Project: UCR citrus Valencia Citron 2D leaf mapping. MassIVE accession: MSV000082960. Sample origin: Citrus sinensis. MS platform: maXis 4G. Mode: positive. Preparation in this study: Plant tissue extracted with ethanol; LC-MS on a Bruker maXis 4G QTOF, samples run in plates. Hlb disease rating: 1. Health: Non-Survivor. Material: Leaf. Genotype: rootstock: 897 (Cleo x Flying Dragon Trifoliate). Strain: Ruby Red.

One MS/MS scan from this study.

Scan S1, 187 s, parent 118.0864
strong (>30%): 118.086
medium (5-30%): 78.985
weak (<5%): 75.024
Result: Composition C5H12NO2+; not identified further. This scan alone may not settle the call.
